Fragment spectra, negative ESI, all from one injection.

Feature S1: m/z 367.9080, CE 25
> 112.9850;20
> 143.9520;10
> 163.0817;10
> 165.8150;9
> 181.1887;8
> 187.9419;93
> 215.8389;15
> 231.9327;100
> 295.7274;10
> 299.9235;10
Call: Reads as inorganic or metal-containing ion. (p = 0.80). It comes off at 18.4 min.

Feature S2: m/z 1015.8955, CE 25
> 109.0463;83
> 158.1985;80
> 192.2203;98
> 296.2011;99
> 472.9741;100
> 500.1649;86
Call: Ion formula probably C64H119O8-. This scan alone may not settle the call. Some main peaks are unassigned, so the spectrum may be mixed. It comes off at 18.4 min.

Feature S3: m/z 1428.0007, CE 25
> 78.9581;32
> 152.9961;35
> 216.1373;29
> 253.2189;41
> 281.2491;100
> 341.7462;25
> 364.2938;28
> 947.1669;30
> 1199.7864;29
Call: A weak lead: CL 70:4, C79H146O17P2, [M-H]-. (p = 0.70). It comes off at 18.5 min.

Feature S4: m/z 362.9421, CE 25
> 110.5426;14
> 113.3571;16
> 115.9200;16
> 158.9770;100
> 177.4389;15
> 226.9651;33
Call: Reads as inorganic or metal-containing ion. This scan alone may not settle the call. (p = 0.78). It comes off at 18.5 min.

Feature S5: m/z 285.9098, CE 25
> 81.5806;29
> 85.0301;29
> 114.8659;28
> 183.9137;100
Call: Reads as inorganic or metal-containing ion. This scan alone may not settle the call. (p = 0.78). It comes off at 18.5 min.

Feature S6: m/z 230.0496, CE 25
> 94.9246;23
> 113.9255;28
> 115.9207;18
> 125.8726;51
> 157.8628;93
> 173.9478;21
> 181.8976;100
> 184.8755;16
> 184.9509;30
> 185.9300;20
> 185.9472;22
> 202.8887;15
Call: Reads as inorganic or metal-containing ion. (p = 0.80) The spectrum may be mixed. It comes off at 18.5 min.

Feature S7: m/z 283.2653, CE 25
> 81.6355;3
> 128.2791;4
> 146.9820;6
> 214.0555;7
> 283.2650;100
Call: The ion is C18H35O2-. This scan alone may not settle the call. It comes off at 18.5 min.

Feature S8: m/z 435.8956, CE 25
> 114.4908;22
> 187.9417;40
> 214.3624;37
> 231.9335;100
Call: Reads as inorganic or metal-containing ion. This scan alone may not settle the call. (p = 0.78). It comes off at 18.5 min.

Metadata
Source: Homo sapiens
Mass spectrometer: ABI Sciex 6600 TripleTOF
Preparation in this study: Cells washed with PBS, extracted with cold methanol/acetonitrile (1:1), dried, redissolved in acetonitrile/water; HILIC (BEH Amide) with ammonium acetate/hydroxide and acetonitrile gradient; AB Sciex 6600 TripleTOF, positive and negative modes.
Material: Cultured cells
Strain: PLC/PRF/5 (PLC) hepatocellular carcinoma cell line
Genotype: wild type
Run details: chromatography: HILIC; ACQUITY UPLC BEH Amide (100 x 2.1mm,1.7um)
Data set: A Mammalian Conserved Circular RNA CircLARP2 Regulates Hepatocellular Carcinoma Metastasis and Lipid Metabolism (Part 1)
